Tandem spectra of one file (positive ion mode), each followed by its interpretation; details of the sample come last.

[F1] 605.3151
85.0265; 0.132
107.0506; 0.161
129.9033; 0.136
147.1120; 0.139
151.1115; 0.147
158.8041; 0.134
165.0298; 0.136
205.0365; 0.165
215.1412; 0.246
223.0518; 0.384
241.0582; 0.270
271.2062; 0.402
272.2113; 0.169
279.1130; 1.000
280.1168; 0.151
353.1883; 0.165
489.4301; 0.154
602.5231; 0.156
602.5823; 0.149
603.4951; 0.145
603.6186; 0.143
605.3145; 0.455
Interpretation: Tentatively Bis (2,4-di-tert-butylphenyl) pentaerythritol diphosphite, CC(C)(C)c1ccc(OP2OCC3(CO2)COP(Oc2ccc(C(C)(C)C)cc2C(C)(C)C)OC3)c(C(C)(C)C)c1 (C33H50O6P2, [M+H]+). RT 11.5 min.

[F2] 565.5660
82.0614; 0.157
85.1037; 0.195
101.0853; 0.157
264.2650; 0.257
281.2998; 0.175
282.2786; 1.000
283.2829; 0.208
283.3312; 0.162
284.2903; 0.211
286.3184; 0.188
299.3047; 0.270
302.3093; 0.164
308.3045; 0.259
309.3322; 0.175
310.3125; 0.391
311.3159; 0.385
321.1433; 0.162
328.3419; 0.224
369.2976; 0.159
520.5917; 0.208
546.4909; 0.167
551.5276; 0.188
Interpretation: Ion formula probably C36H73N2O2+. RT 11.6 min.

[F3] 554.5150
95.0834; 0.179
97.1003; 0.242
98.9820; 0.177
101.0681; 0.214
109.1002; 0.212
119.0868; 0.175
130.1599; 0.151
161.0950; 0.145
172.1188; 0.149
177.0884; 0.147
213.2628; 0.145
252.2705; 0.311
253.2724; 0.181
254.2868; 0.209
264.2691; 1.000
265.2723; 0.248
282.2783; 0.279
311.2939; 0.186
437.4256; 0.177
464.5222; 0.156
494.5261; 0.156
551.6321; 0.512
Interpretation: Ion formula probably C34H68NO4+. RT 12.1 min.

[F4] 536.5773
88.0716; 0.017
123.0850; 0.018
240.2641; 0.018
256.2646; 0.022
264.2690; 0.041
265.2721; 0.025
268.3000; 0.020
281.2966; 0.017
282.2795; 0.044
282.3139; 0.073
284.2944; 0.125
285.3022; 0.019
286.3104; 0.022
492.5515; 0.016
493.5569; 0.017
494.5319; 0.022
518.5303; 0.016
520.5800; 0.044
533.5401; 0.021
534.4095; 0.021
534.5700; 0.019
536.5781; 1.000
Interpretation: Ion formula probably C36H74NO+. RT 11.5 min.

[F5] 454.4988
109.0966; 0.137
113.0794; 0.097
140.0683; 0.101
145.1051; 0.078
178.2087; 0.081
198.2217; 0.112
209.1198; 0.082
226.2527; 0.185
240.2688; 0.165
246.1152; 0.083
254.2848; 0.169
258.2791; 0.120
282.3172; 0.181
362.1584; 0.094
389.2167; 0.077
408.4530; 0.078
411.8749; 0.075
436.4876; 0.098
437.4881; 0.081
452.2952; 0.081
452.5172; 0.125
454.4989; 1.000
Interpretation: Ion formula probably C30H64NO+. RT 11.1 min.

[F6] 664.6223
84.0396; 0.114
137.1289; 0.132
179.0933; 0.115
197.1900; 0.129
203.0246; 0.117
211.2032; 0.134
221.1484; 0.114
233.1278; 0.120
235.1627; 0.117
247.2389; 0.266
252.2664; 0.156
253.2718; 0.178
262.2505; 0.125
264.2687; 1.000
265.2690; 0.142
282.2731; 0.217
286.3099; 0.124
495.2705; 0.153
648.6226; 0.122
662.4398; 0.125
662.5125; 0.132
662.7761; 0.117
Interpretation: Likely the lipid Cer 42:2;O3 (C42H81NO4, [M+H]+). Some main peaks are unassigned, so the spectrum may be mixed. RT 11.8 min.

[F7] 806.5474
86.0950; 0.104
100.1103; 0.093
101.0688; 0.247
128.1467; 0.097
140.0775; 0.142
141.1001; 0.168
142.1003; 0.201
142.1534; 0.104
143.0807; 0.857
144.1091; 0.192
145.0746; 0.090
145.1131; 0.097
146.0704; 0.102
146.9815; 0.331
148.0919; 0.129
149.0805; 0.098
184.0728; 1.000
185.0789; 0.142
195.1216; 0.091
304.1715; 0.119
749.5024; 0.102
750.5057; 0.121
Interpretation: By mass alone: 146.0704 C8H8N3+, 143.0807 C6H11N2O2+. RT 11.1 min.

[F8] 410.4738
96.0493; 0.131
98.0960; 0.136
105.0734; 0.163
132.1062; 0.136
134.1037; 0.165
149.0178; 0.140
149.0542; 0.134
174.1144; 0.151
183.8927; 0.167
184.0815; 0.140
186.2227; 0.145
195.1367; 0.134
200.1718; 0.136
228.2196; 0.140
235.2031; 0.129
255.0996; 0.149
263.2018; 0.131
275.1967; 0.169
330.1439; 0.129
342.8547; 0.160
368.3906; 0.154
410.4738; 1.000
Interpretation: Ion formula probably C28H60N+. This scan alone may not settle the call. Some main peaks are unassigned, so the spectrum may be mixed. RT 12.1 min.

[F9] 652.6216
121.0140; 0.101
123.1114; 0.120
133.0854; 0.089
137.0986; 0.096
141.1430; 0.105
252.2688; 0.226 = C17H34N+
264.2693; 1.000 = C18H34N+
265.1815; 0.093
265.2692; 0.165
266.1437; 0.097
269.3004; 0.101
280.2708; 0.111
282.2777; 0.176 = C18H36NO+
283.2796; 0.112
296.2463; 0.089
381.7542; 0.112
395.1763; 0.095
502.4133; 0.108
547.4543; 0.088
616.5967; 0.114
632.6357; 0.116
652.6160; 0.101 = precursor
Interpretation: Likely the lipid Cer 41:1;O3 (C41H81NO4, [M+H]+). (p = 0.75). RT 12.2 min.

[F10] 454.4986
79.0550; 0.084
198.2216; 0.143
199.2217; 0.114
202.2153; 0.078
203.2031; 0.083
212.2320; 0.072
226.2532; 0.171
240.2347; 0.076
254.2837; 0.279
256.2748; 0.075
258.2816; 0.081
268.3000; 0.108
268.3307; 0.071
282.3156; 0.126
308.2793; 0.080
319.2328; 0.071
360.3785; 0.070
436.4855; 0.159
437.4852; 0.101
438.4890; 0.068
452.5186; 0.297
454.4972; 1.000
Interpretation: Ion formula probably C30H64NO+. RT 11.6 min.

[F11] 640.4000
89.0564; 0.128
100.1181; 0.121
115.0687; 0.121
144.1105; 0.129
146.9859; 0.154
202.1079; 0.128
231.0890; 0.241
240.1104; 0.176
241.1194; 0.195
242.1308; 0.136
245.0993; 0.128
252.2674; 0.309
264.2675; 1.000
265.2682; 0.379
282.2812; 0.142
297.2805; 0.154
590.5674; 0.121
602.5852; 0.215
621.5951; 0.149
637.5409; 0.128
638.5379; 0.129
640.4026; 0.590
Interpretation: Ion formula probably C42H50N5O+. RT 12.5 min.

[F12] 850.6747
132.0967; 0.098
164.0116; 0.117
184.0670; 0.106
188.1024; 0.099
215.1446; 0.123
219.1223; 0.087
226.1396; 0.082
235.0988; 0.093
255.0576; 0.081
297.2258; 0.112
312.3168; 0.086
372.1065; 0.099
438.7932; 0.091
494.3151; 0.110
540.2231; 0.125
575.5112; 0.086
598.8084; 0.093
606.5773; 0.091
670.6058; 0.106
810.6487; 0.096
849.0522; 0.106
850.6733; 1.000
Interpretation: Ion formula C48H93NNaO9+; adduct and structure open. Another ion of the same compound would help confirm this. RT 11.9 min.

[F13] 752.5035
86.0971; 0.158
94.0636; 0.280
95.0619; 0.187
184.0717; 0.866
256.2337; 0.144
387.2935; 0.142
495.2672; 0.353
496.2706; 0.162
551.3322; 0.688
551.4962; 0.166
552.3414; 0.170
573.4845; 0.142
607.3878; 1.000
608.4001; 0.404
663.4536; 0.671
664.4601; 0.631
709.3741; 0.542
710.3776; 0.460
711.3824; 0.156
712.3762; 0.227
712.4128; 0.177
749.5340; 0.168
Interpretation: By mass alone: 86.0971 C5H12N+. RT 11.1 min.

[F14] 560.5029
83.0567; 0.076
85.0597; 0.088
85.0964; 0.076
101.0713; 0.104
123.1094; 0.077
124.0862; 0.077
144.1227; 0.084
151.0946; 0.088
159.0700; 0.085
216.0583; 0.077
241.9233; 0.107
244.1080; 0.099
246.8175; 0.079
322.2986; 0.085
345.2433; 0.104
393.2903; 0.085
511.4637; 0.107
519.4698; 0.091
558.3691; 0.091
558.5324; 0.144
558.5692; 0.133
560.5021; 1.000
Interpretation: Ion formula C34H67NNaO3+; adduct and structure open. Another ion of the same compound would help confirm this. RT 13.0 min.

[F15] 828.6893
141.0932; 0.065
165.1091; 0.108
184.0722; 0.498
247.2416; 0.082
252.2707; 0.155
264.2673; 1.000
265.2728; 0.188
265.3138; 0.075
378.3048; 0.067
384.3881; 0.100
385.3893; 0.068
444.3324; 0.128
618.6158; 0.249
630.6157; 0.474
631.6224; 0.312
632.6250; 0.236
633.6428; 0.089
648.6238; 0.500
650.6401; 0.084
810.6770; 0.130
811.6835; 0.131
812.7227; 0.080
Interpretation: Neutral losses: H2O to 810.6770, C6H12O6 to 648.6238. RT 11.4 min.

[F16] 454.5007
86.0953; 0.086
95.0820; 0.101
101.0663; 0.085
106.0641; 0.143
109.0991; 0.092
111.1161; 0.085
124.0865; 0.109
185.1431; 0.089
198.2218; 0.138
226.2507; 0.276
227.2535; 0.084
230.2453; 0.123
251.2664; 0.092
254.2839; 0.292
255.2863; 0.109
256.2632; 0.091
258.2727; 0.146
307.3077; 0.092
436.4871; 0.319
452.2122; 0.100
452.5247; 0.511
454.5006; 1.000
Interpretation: Ion formula probably C30H64NO+. This scan alone may not settle the call. RT 12.8 min.

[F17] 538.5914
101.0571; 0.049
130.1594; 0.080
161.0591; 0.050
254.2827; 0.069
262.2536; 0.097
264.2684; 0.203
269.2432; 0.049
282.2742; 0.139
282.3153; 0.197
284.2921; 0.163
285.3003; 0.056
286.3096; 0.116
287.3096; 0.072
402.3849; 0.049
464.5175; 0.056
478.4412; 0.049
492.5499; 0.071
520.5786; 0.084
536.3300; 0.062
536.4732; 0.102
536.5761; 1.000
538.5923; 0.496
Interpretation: Ion formula probably C36H76NO+. RT 11.8 min.

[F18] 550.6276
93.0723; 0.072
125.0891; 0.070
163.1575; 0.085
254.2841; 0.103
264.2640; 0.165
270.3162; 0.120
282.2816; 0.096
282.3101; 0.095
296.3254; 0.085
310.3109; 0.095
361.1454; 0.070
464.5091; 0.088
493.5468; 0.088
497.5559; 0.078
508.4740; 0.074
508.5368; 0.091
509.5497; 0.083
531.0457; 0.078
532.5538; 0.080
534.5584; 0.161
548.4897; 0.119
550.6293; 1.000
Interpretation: Ion formula probably C38H80N+. RT 12.5 min.

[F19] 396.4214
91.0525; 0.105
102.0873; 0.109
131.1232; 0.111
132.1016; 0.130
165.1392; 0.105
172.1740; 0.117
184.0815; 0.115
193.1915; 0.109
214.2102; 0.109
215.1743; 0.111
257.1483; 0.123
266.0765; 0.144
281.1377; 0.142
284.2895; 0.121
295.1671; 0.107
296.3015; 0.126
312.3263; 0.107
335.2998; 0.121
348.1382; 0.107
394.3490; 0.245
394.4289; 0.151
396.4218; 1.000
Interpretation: Ion formula probably C26H54NO+. This scan alone may not settle the call. Some main peaks are unassigned, so the spectrum may be mixed. RT 11.6 min.

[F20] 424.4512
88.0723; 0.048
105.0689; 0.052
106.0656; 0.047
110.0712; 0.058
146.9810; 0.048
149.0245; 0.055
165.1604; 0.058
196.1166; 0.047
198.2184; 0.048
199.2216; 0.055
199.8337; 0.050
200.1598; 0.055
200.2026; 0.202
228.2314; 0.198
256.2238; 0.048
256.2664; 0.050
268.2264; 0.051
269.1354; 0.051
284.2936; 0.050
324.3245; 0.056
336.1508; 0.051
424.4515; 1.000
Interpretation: Ion formula probably C28H58NO+. RT 12.9 min.

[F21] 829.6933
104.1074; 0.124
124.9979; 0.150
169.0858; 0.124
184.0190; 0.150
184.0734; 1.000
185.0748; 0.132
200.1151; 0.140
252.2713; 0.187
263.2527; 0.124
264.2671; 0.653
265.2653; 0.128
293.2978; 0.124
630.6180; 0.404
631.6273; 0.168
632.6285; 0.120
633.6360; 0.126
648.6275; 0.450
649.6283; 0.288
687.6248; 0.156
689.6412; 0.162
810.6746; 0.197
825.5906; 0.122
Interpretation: Neutral losses: C6H12O6 to 649.6283. By mass alone: 104.1074 C5H14NO+. RT 12.2 min.

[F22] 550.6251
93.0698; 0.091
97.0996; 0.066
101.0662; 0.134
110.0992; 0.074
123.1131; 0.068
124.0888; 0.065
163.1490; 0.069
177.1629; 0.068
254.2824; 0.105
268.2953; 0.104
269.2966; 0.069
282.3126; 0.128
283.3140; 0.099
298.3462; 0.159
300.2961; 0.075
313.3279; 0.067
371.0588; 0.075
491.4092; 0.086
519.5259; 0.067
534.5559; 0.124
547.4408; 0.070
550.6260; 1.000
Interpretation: Ion formula probably C38H80N+. This scan alone may not settle the call. RT 11.8 min.

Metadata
Study organism: Pseudomonas aeruginosa group
Acquired on: maXis
Sample metadata: health: cystic fibrosis; setting: pH 7.5; material: sputum culture in artificial CF medium
Study: WinCF pH Experiments
